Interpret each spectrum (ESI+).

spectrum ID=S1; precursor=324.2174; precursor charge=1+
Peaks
51.999;63
57.071;146 (C4H9+)
59.050;95 (C3H7O+)
71.001;66
89.061;135
97.005;85
97.008;131
101.060;142 (C5H9O2+)
134.987;80
149.024;999 (C8H5O3+)
191.071;166
205.086;77
209.081;202 (C11H13O4+)
219.169;67
226.806;68
264.177;77
//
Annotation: C18H30NO4+; most likely C18H26O4 as [M+NH4]+. No structure assigned. Class: Benzene and substituted derivatives. This scan alone may not settle the call. (p = 0.88). Elutes at 7.9 min. Collision energy 27.5.

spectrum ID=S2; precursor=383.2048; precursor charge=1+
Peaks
59.041;21
76.913;21
97.006;78
108.062;22
164.921;39
188.928;26
198.030;25
216.150;27
233.802;23
267.121;49 (C12H20NaO5+)
281.136;37 (C13H22NaO5+)
282.034;26
327.142;99 (C14H24NaO7+ loss of C4H8)
363.409;25
383.205;999 (C18H32NaO7+ precursor)
//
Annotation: [M+Na]+ of C18H32O7; best candidate, uncertain: Tributyl citrate, CCCCOC(=O)CC(O)(CC(=O)OCCCC)C(=O)OCCCC. Class: Carboxylic acids and derivatives. This scan alone may not settle the call. (p = 0.63). Elutes at 7.9 min. Collision energy 27.5.
Possible structures for C18H32O7 [M+Na]+ (probability): Tributyl citrate, CCCCOC(=O)CC(O)(CC(=O)OCCCC)C(=O)OCCCC 0.63; tris(2-methylpropyl) 2-hydroxypropane-1,2,3-tricarboxylate, CC(C)COC(=O)CC(O)(CC(=O)OCC(C)C)C(=O)OCC(C)C 0.14; CCCCOC(=O)CC(O)(C(=O)O)C(CCCC)C(=O)OCCCC 0.03; not listed 0.20

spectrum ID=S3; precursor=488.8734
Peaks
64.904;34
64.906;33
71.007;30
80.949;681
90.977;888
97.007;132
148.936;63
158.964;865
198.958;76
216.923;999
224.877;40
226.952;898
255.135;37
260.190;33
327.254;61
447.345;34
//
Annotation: Reads as inorganic or metal-containing ion. (p = 0.80). Elutes at 7.8 min. Collision energy 27.5.

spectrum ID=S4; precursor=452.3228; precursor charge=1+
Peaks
57.071;81 (C4H9+ (piece *CCCC))
61.892;32
70.884;33
89.060;999 (C4H9O2+)
97.006;139
97.009;68
101.097;95 (C6H13O+ (piece *CCOCCCC))
107.071;208 (C4H11O3+)
111.045;65 (C6H7O2+)
120.866;31
133.086;500 (C6H13O3+)
145.123;591 (C8H17O2+ (piece *CCOCCOCCCC))
149.024;34
149.118;163 (C7H17O3+)
155.071;565 (C8H11O3+)
157.086;156 (C8H13O3+)
157.194;31
163.133;795 (C8H19O3+ (piece *OCCOCCOCCCC))
173.081;130 (C8H13O4+)
173.845;32
177.113;74 (C8H17O4+)
180.894;59
209.081;47 (C11H13O4+)
217.107;270 (C10H17O5+)
232.945;35
239.150;269 (C10H23O6+)
248.882;55
255.160;132
261.134;89
317.196;294
379.167;38
396.683;39
//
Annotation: Likely Bis[2-(2-butoxyethoxy)ethyl] hexandioate, CCCCOCCOCCOC(=O)CCCCC(=O)OCCOCCOCCCC (C22H42O8, [M+NH4]+). (p = 0.71). Elutes at 8.0 min. Collision energy 27.5.
Possible structures for C22H42O8 [M+NH4]+ (probability): Bis[2-(2-butoxyethoxy)ethyl] hexandioate, CCCCOCCOCCOC(=O)CCCCC(=O)OCCOCCOCCCC 0.71; not listed 0.29

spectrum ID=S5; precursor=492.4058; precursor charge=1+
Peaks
57.071;301 (C4H9+)
62.890;32
71.086;370 (C5H11+)
74.097;63
85.102;416 (C6H13+)
89.061;40
90.977;69
97.006;63
97.009;73
99.117;85 (C7H15+)
102.128;469
123.036;34
140.117;36
149.024;999 (C8H5O3+)
167.034;261 (C8H7O4+)
191.071;148 (C11H11O3+)
209.081;182 (C11H13O4+)
218.932;36
220.935;72
288.922;67
295.834;39
306.852;44
323.135;42
340.267;39
399.778;34
438.930;40
//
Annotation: Ion formula probably C30H54NO4+. Class: Benzene and substituted derivatives. (p = 0.72). Elutes at 8.0 min. Collision energy 27.5.

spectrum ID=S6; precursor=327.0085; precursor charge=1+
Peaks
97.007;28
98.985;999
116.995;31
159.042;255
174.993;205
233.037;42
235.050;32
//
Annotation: Ion formula probably C9H19Cl3O4P+. Elutes at 7.8 min. Collision energy 27.5.

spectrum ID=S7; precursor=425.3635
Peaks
57.071;500 (C4H9+ (piece *CC(C)C))
71.086;999 (C5H11+ (piece *CCC(C)C))
81.071;125 (C6H9+)
85.102;524 (C6H13+ (piece *CCCC(C)C))
89.060;63
90.977;148
97.006;140
97.009;117
109.065;84 (C7H9O+)
127.076;238 (C7H11O2+)
127.148;41 (C9H19+ (piece *CCCCCCC(C)C))
133.086;86
149.023;30
155.071;555 (C8H11O3+)
164.921;37
177.113;30
197.118;98 (C11H17O3+)
215.128;125 (C11H19O4+)
220.935;89
228.808;55
286.246;30
303.370;32
306.034;36
357.147;40
365.194;95
//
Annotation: Likely DINCH, CC(C)CCCCCCOC(=O)C1CCCCC1C(=O)OCCCCCCC(C)C (C26H48O4, [M+H]+). Class: Fatty Acyls. (p = 0.81). Elutes at 7.9 min. Collision energy 27.5.
Possible structures for C26H48O4 [M+H]+ (probability): DINCH, CC(C)CCCCCCOC(=O)C1CCCCC1C(=O)OCCCCCCC(C)C 0.81; not listed 0.19

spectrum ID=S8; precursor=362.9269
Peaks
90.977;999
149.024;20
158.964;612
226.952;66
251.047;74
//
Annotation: Likely salt cluster ion: C5H5O10Na6+. (p = 0.94). Elutes at 7.9 min. Collision energy 27.5.

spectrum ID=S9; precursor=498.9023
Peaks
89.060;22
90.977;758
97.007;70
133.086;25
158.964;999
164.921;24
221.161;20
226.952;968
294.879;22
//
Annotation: Likely salt cluster ion: C7H3O10F6Na6+. (p = 0.96). Elutes at 7.9 min. Collision energy 27.5.

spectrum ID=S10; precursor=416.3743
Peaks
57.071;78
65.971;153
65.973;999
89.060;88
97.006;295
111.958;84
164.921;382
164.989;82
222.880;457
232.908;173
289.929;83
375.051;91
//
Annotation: Ion formula probably C24H50NO4+. This scan alone may not settle the call. Some main peaks are unassigned, so the spectrum may be mixed. Elutes at 7.9 min. Collision energy 27.5.

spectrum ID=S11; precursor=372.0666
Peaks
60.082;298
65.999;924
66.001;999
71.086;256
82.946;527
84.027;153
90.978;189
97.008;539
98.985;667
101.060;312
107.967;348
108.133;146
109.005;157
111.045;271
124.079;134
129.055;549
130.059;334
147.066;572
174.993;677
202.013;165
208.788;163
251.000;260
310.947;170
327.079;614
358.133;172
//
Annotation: Small ions: 147.066 C6H11O4+, 129.055 C6H9O3+, 111.045 C6H7O2+, 101.060 C5H9O2+. No confident formula. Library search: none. The spectrum may be mixed. Elutes at 7.9 min. Collision energy 27.5.

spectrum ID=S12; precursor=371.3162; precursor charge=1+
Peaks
57.071;165 (C4H9+)
71.086;292 (C5H11+)
82.946;74
89.060;38
90.977;90
91.058;170
95.104;32
97.006;100
98.985;41
101.060;385 (C5H9O2+)
105.870;36
111.045;279 (C6H7O2+)
129.055;999 (C6H9O3+)
147.066;950 (C6H11O4+)
150.070;31
164.921;43
166.917;90
171.102;348 (C9H15O3+)
189.113;94 (C9H17O4+)
231.160;49 (C12H23O4+)
236.277;38
268.265;42
281.111;37
285.010;92
301.037;45
329.085;95
345.068;48
//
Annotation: [M+H]+ of C22H42O4; best candidate, uncertain: Di(2-ethylhexyl) adipate, CCCCC(CC)COC(=O)CCCCC(=O)OCC(CC)CCCC. Class: Fatty Acyls. (p = 0.66). Elutes at 7.9 min. Collision energy 27.5.
Possible structures for C22H42O4 [M+H]+ (probability): Di(2-ethylhexyl) adipate, CCCCC(CC)COC(=O)CCCCC(=O)OCC(CC)CCCC 0.66; Dioctyl adipate, CCCCCCCCOC(=O)CCCCC(=O)OCCCCCCCC 0.08; not listed 0.26

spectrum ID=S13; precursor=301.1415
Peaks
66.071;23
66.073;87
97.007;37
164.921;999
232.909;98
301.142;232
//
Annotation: Composition C16H22NaO4+; not identified further. This ion alone may not settle the call. Some main peaks are unassigned, so the spectrum may be mixed. Elutes at 8.0 min. Collision energy 27.5.

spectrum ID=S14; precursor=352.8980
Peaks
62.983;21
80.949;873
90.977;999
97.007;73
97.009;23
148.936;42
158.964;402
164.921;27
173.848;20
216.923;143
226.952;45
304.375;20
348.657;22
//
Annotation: Reads as inorganic or metal-containing ion. (p = 0.80). Elutes at 8.0 min. Collision energy 27.5.

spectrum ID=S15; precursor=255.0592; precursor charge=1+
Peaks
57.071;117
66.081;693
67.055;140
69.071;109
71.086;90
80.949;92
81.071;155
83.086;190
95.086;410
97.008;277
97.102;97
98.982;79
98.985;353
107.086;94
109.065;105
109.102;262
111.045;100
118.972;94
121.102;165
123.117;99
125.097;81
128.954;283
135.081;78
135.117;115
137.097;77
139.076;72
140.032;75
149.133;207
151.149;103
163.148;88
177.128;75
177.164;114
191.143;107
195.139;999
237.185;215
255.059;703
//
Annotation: No confident formula. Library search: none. The spectrum may be mixed. Elutes at 7.9 min. Collision energy 27.5.

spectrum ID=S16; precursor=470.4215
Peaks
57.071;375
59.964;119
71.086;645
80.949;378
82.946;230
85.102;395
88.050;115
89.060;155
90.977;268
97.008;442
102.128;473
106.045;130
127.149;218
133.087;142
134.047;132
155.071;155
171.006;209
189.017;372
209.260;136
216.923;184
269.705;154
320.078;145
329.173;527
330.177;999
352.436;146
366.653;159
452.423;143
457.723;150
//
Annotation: Ion formula probably C28H56NO4+. This scan alone may not settle the call. The spectrum may be mixed. Elutes at 7.9 min. Collision energy 27.5.

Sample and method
Organism or sample type: Homo sapiens
Instrument: Thermo Q Exactive Orbitrap
Time: day 19
Extract: ACN phase
Treatment: adipogenic differentiation cocktail
Method: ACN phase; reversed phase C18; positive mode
Material: Adipocyte spheroids
Strain: TERT-hWA
Title: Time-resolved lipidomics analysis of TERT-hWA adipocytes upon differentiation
